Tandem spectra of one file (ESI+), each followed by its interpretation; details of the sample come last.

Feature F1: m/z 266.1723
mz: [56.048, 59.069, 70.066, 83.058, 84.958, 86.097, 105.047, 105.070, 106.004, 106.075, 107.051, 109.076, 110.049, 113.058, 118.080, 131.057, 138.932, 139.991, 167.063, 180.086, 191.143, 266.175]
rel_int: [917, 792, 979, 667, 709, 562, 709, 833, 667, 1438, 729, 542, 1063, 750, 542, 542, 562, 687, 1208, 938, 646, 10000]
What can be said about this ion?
Composition C13H25NNaO3+; not identified further. This ion alone may not settle the call. It comes off at 11.7 min.

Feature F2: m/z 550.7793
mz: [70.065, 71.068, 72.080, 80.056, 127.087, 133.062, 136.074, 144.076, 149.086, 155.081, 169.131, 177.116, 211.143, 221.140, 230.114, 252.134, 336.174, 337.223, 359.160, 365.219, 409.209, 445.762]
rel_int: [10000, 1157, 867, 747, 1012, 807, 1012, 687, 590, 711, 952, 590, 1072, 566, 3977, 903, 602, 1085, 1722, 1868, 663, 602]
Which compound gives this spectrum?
Fragments with one fitting formula: 144.076 C5H10N3O2+, 127.087 C6H11N2O+, 70.065 C4H8N+. Commonly read as 70.065 (proline immonium), though other structures fit. It comes off at 11.6 min.

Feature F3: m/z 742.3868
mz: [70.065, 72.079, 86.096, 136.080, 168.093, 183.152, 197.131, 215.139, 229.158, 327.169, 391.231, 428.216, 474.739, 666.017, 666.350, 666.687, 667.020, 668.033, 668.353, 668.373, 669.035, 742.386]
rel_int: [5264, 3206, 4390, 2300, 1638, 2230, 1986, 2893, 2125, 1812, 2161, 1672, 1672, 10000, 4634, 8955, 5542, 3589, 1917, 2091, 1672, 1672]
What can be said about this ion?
Fragments with one fitting formula: 70.065 C4H8N+. Commonly read as 70.065 (proline immonium), though other structures fit. It comes off at 11.4 min.

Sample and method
Sample origin: Pseudomonas aeruginosa
MS platform: timsTOF Pro
Run details: strain: isolate F2224; time: grown to OD600 about 2; extract: methanol; medium: LB medium; material: bacterial cell pellet; method: reversed-phase C18 LC-MS, ESI positive, timsTOF Pro
Title: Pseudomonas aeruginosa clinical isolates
